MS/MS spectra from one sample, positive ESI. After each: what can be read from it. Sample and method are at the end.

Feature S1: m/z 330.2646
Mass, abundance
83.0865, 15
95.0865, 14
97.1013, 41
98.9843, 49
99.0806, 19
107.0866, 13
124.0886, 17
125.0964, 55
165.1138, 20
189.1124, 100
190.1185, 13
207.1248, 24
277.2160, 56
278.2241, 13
Ion C18H36NO4+, likely [M+NH4]+ of C18H32O4; structure open. Estimated probability 0.83. tR 4.7 min.
Peak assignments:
- 83.0865: C6H11+
- 95.0865: C7H11+
- 97.1013: C7H13+
- 99.0806: C6H11O+
- 107.0866: C8H11+
- 125.0964: C8H13O+
- 189.1124: C9H17O4+
- 277.2160: C18H29O2+
- 278.2241: C18H30O2+•

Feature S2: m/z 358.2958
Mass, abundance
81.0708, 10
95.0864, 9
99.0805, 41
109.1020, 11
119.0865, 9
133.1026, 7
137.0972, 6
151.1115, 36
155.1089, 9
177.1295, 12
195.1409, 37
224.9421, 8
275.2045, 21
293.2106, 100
Tentative composition C20H40NO4+. Much of the strong signal is not assigned to this ion. tR 4.7 min.

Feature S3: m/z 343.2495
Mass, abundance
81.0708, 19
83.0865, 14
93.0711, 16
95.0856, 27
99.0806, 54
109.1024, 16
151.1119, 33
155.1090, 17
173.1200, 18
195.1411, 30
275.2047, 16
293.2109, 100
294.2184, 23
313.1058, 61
Tentative composition C19H35O5+. Another ion of the same compound would help confirm this. Estimated probability 0.59. tR 4.7 min.
Peak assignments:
- 81.0708: C6H9+
- 83.0865: C6H11+
- 95.0856: C7H11+
- 99.0806: C6H11O+
- 151.1119: C10H15O+
- 293.2109: C18H29O3+
- 294.2184: C18H30O3+•

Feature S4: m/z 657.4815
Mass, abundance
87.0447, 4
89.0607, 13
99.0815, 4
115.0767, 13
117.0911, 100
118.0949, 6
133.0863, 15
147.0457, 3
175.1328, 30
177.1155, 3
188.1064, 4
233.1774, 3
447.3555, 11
Likely PPG (11), CC(O)COC(C)COC(C)COC(C)COC(C)COC(C)COC(C)COC(C)COC(C)COC(C)COC(C)CO (C33H68O12, [M+H]+). A better scan would help confirm this. Estimated probability 0.78. tR 4.7 min.
Peak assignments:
- 87.0447: C4H7O2+
- 89.0607: C4H9O2+ from *COC(C)CO
- 117.0911: C6H13O2+
- 133.0863: C6H13O3+
- 175.1328: C9H19O3+
Ranked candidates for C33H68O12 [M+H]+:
- PPG (11), CC(O)COC(C)COC(C)COC(C)COC(C)COC(C)COC(C)COC(C)COC(C)COC(C)COC(C)CO 0.78
- not listed 0.22

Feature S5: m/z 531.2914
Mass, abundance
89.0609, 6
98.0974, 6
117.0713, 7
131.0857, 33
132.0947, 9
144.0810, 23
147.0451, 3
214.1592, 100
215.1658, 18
Small ions: 144.0810 C10H10N+, 131.0857 C10H11+. tR 4.7 min.

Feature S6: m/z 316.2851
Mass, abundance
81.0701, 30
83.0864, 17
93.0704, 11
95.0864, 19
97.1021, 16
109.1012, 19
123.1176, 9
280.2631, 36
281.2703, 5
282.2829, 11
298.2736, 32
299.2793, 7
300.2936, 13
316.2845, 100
Ion C18H38NO3+, likely [M+H]+ of C18H37NO3; structure open. Estimated probability 0.82. tR 4.7 min.
Peak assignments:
- 81.0701: C6H9+
- 83.0864: C6H11+
- 93.0704: C7H9+
- 95.0864: C7H11+
- 97.1021: C7H13+
- 109.1012: C8H13+
- 123.1176: C9H15+
- 280.2631: C18H34NO+
- 298.2736: C18H36NO2+
- 316.2845: C18H38NO3+ precursor

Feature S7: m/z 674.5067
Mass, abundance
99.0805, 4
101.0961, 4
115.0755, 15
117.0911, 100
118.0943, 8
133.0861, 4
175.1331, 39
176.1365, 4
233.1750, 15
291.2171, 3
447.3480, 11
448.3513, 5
Likely PPG (11), CC(O)COC(C)COC(C)COC(C)COC(C)COC(C)COC(C)COC(C)COC(C)COC(C)COC(C)CO (C33H68O12, [M+NH4]+). Likely class: Organooxygen compounds. Estimated probability 0.70. tR 4.7 min.
Peak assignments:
- 99.0805: C6H11O+
- 101.0961: C6H13O+
- 115.0755: C6H11O2+
- 117.0911: C6H13O2+
- 175.1331: C9H19O3+
- 233.1750: C12H25O4+
Ranked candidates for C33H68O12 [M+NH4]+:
- PPG (11), CC(O)COC(C)COC(C)COC(C)COC(C)COC(C)COC(C)COC(C)COC(C)COC(C)COC(C)CO 0.70
- not listed 0.30

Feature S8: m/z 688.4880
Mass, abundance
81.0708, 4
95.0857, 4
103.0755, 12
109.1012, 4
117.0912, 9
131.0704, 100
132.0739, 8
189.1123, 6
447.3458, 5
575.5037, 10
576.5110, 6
Ion C33H70NO13+, likely [M+NH4]+ of C33H66O13; structure open. A better scan would help confirm this. Estimated probability 0.74. tR 4.7 min.
Peak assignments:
- 95.0857: C7H11+
- 103.0755: C5H11O2+
- 117.0912: C6H13O2+
- 131.0704: C6H11O3+
- 189.1123: C9H17O4+
Ranked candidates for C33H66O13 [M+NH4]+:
- CC(O)COC(C)COC(C)COC(C)COC(C)COC(C)COC(C)COC(C)COC(C)COC(C)COC(C)C(=O)O (in silico) 0.09
- CC(O)COC(C)COC(C)COC(C)COC(C)COC(C)COC(C)COC(C)COC(C)COC(C)COCCC(=O)O 0.04
- not listed 0.87

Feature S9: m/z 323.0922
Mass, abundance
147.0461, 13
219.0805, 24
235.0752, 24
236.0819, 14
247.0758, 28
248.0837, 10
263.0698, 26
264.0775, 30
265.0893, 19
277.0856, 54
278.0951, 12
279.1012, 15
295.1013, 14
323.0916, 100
Ion C19H15O5+, likely [M+H]+ of C19H14O5; structure open. Estimated probability 0.76. tR 4.8 min.
Peak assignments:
- 219.0805: C16H11O+
- 235.0752: C16H11O2+
- 247.0758: C17H11O2+
- 248.0837: C17H12O2+•
- 263.0698: C17H11O3+
- 264.0775: C17H12O3+•
- 277.0856: C18H13O3+
- 279.1012: C18H15O3+
- 323.0916: C19H15O5+ precursor

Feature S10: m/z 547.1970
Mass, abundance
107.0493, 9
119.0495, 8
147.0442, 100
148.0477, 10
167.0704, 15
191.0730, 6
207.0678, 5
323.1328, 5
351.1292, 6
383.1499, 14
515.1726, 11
Ion C31H31O9+, likely [M+H]+ of C31H30O9; structure open. Estimated probability 0.71. tR 4.8 min.
Peak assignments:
- 107.0493: C7H7O+
- 119.0495: C8H7O+
- 147.0442: C9H7O2+
- 167.0704: C9H11O3+
- 383.1499: C22H23O6+

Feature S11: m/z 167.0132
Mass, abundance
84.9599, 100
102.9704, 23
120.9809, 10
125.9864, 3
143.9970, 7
Reads as inorganic or metal-containing ion. Estimated probability 0.80. tR 4.8 min.

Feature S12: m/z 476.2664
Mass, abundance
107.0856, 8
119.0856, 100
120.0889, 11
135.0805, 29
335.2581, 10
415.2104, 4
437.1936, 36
Small ions: 135.0805 C9H11O+, 119.0856 C9H11+, 107.0856 C8H11+. tR 4.8 min.

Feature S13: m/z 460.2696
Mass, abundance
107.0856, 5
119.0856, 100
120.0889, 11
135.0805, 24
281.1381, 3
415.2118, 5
Ion C26H38NO6+, likely [M+NH4]+ of C26H34O6; structure open. A better scan would help confirm this. Estimated probability 0.72. tR 4.8 min.
Peak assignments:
- 107.0856: C8H11+
- 119.0856: C9H11+
- 135.0805: C9H11O+
- 415.2118: C24H31O6+

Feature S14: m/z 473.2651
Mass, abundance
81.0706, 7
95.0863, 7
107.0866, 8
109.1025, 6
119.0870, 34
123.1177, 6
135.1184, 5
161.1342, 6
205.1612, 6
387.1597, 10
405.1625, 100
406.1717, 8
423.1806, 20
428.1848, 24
The ion is C22H43NaO7P+. Another ion of the same compound would help confirm this. Much of the strong signal is not assigned to this ion. tR 4.8 min.

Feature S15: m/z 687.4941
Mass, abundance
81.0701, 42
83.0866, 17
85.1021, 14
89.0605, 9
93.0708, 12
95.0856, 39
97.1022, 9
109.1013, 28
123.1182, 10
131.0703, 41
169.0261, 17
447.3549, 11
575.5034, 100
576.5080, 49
Ion C38H72O8P+, likely [M+H]+ of C38H71O8P; structure open. A better scan would help confirm this. Estimated probability 0.78. tR 4.8 min.
Peak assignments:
- 81.0701: C6H9+
- 83.0866: C6H11+
- 85.1021: C6H13+
- 93.0708: C7H9+
- 95.0856: C7H11+
- 97.1022: C7H13+
- 109.1013: C8H13+
- 131.0703: C6H11O3+
- 169.0261: C4H10O5P+
- 575.5034: C37H67O4+
Ranked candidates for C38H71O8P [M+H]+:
- CCCCCC=CCC=CCCCCCCCC(=O)OC(COC(=O)CCCCCCCCCCCCCCC)COP(=O)(O)OC 0.13
- CCCCCC=CCC=CCCCCCCCCCC(=O)OC(COC(=O)CCCCCCCCCCCCC)COP(=O)(O)OC 0.05
- CCCCCCC=CCC=CCCCCCCCCCC(=O)OC(COC(=O)CCCCCCCCCCCC)COP(=O)(O)OC 0.05
- CCCCCC=CCC=CCCCCCCCCCCCC(=O)OC(COC(=O)CCCCCCCCCCC)COP(=O)(O)OC 0.03
- not listed 0.74

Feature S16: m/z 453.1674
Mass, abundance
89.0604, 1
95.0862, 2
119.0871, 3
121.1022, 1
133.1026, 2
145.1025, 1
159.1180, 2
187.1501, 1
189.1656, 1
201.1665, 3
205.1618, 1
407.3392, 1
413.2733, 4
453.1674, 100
Small ions: 95.0862 C7H11+, 89.0604 C4H9O2+. tR 4.9 min.

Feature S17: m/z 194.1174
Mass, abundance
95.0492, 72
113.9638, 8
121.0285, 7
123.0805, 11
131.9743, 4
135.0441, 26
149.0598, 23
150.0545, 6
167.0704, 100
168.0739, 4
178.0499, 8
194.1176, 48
The ion is C11H16NO2+. Estimated probability 0.92. tR 4.9 min.
Peak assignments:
- 95.0492: C6H7O+
- 121.0285: C7H5O2+
- 123.0805: C8H11O+
- 135.0441: C8H7O2+
- 149.0598: C9H9O2+
- 150.0545: C8H8NO2+
- 194.1176: C11H16NO2+ precursor

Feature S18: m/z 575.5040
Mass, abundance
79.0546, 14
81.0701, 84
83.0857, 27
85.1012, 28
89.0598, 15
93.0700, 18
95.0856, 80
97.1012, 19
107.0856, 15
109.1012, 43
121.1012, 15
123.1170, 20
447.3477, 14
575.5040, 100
Tentative composition C37H67O4+. This spectrum alone may not be enough to confirm it. Estimated probability 0.66. tR 4.9 min.
Peak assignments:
- 79.0546: C6H7+
- 81.0701: C6H9+
- 83.0857: C6H11+
- 85.1012: C6H13+
- 93.0700: C7H9+
- 95.0856: C7H11+
- 97.1012: C7H13+
- 107.0856: C8H11+
- 109.1012: C8H13+
- 121.1012: C9H13+
- 123.1170: C9H15+
- 447.3477: C28H47O4+
- 575.5040: C37H67O4+ precursor

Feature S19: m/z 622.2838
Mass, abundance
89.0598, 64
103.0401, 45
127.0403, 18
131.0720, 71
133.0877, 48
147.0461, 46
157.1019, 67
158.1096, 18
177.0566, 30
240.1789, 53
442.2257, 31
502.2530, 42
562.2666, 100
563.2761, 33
Small ions: 157.1019 C12H13+, 89.0598 C4H9O2+. tR 4.9 min.

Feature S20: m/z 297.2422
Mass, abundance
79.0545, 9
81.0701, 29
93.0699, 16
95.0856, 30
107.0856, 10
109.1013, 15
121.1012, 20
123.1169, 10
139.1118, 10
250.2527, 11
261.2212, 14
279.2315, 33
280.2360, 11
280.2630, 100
The ion is C18H33O3+. Estimated probability 1.00. tR 4.9 min.
Peak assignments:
- 79.0545: C6H7+
- 81.0701: C6H9+
- 93.0699: C7H9+
- 95.0856: C7H11+
- 107.0856: C8H11+
- 109.1013: C8H13+
- 121.1012: C9H13+
- 123.1169: C9H15+
- 139.1118: C9H15O+
- 261.2212: C18H29O+
- 279.2315: C18H31O2+

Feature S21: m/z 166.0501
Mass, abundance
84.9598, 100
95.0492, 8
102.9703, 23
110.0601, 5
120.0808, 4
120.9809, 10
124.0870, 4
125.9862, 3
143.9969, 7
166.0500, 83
Reads as calcium adduct ion (CaC2H12N3O3+). Estimated probability 0.59. tR 4.9 min.

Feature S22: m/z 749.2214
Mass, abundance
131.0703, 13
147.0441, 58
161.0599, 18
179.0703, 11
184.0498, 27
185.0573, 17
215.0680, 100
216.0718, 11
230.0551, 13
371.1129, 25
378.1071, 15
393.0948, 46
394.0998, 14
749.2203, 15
Ion C40H38NaO13+, likely [M+Na]+ of C40H38O13; structure open. Estimated probability 0.81. tR 4.9 min.
Peak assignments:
- 131.0703: C6H11O3+
- 147.0441: C9H7O2+
- 161.0599: C10H9O2+
- 179.0703: C10H11O3+
- 184.0498: C10H9NaO2+•
- 185.0573: C10H10NaO2+
- 215.0680: C11H12NaO3+
- 230.0551: C11H11NaO4+•
- 371.1129: C20H19O7+
- 378.1071: C20H19NaO6+•
- 393.0948: C20H18NaO7+
- 749.2203: C40H38NaO13+ precursor

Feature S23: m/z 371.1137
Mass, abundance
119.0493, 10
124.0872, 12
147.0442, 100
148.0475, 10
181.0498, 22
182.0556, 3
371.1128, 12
Ion C20H19O7+, likely [M+H]+ of C20H18O7; structure open. Estimated probability 0.75. tR 4.9 min.
Peak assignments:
- 119.0493: C8H7O+
- 147.0442: C9H7O2+
- 181.0498: C9H9O4+
- 371.1128: C20H19O7+ precursor
Ranked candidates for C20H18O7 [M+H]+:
- COc1cc(C=CC(=O)OC(=O)C=Cc2ccc(O)cc2)cc(OC)c1O 0.11
- COc1cc(C=CC(=O)Oc2ccc(C=CC(=O)O)cc2)cc(OC)c1O (in silico) 0.05
- COc1cc(C=CC(=O)O)cc(OC)c1OC(=O)C=Cc1ccc(O)cc1 (in silico) 0.03
- not listed 0.81

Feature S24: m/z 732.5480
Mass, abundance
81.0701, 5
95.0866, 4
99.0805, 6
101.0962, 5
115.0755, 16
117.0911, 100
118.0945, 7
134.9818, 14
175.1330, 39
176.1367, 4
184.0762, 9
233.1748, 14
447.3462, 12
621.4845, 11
[M+NH4]+ of C36H74O13; best candidate, uncertain: PPG (12), CC(O)COC(C)COC(C)COC(C)COC(C)COC(C)COC(C)COC(C)COC(C)COC(C)COC(C)COC(C)CO. Likely class: Organooxygen compounds. Estimated probability 0.68. tR 4.9 min.
Peak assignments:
- 81.0701: C6H9+
- 99.0805: C6H11O+
- 101.0962: C6H13O+
- 115.0755: C6H11O2+
- 117.0911: C6H13O2+
- 175.1330: C9H19O3+
- 184.0762: C12H10NO+
- 233.1748: C12H25O4+
Ranked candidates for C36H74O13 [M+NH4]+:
- PPG (12), CC(O)COC(C)COC(C)COC(C)COC(C)COC(C)COC(C)COC(C)COC(C)COC(C)COC(C)COC(C)CO 0.68
- OCCCOCCCOCCCOCCCOCCCOCCCOCCCOCCCOCCCOCCCOCCCOCCCO 0.05
- not listed 0.27

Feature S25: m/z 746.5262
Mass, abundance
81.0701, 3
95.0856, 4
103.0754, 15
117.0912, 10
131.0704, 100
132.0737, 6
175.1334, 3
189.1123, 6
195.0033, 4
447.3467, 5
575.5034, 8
Ion C36H76NO14+, likely [M+NH4]+ of C36H72O14; structure open. Estimated probability 0.73. tR 4.9 min.
Peak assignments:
- 103.0754: C5H11O2+
- 117.0912: C6H13O2+
- 131.0704: C6H11O3+
- 189.1123: C9H17O4+
Ranked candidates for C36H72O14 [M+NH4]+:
- CC(O)COC(C)COC(C)COC(C)COC(C)COC(C)COC(C)COC(C)COC(C)COC(C)COC(C)COC(C)C(=O)O (in silico) 0.10
- CC(O)COC(C)COC(C)COC(C)COC(C)COC(C)COC(C)COC(C)COC(C)COC(C)COC(C)COCCC(=O)O 0.05
- not listed 0.85

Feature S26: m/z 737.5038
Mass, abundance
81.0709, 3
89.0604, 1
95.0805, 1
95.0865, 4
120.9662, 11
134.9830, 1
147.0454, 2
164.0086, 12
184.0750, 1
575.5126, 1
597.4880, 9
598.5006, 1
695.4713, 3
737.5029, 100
The ion is C36H74NaO13+. Another ion of the same compound would help confirm this. tR 4.9 min.

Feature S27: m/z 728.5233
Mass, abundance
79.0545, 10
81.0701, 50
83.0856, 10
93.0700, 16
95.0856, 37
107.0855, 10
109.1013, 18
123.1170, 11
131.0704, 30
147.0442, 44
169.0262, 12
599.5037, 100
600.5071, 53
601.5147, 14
[M+NH4]+ of C40H71O8P; probably CCCCCC=CCC=CCCCCCCCC(=O)OCC(COP(=O)(O)OC)OC(=O)CCCCCCCC=CCC=CCCCCC or a near isomer. Estimated probability 0.71. tR 4.9 min.
Peak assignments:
- 79.0545: C6H7+
- 81.0701: C6H9+
- 83.0856: C6H11+
- 93.0700: C7H9+
- 95.0856: C7H11+
- 107.0855: C8H11+
- 109.1013: C8H13+
- 123.1170: C9H15+
- 131.0704: C6H11O3+
- 147.0442: C9H7O2+
- 169.0262: C4H10O5P+
- 599.5037: C39H67O4+
Ranked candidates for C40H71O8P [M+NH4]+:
- CCCCCC=CCC=CCCCCCCCC(=O)OCC(COP(=O)(O)OC)OC(=O)CCCCCCCC=CCC=CCCCCC 0.71
- CCC=CCC=CCC=CCCCCCCCCCC(=O)OC(COC(=O)CCCCCCCC=CCCCCCC)COP(=O)(O)OC 0.03
- not listed 0.26

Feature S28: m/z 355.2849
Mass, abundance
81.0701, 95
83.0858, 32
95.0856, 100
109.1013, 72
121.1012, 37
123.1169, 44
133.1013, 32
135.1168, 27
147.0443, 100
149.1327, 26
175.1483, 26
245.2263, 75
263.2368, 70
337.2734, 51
The ion is C21H39O4+. Likely class: Fatty Acyls. Estimated probability 1.00. tR 4.9 min.
Peak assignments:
- 81.0701: C6H9+
- 83.0858: C6H11+
- 95.0856: C7H11+
- 109.1013: C8H13+
- 121.1012: C9H13+
- 123.1169: C9H15+
- 133.1013: C10H13+
- 135.1168: C10H15+
- 149.1327: C11H17+
- 175.1483: C13H19+
- 245.2263: C18H29+
- 263.2368: C18H31O+
- 337.2734: C21H37O3+

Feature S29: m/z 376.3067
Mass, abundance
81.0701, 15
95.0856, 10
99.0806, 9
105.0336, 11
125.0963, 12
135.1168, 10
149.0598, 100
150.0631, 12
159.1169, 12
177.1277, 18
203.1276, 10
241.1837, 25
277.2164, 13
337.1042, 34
Ion C20H42NO5+, likely [M+NH4]+ of C20H38O5; structure open. A better scan would help confirm this. Estimated probability 0.83. tR 5.0 min.
Peak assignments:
- 81.0701: C6H9+
- 95.0856: C7H11+
- 99.0806: C6H11O+
- 105.0336: C7H5O+
- 125.0963: C8H13O+
- 135.1168: C10H15+
- 149.0598: C9H9O2+
- 159.1169: C12H15+
- 177.1277: C12H17O+
- 203.1276: C10H19O4+
- 277.2164: C18H29O2+

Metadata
Source: Zea mays
Instrument: Q-Exactive
Preparation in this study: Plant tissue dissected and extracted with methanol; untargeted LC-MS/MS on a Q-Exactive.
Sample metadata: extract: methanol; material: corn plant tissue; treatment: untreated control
Dataset: Corn-Bacillus Interaction V
MassIVE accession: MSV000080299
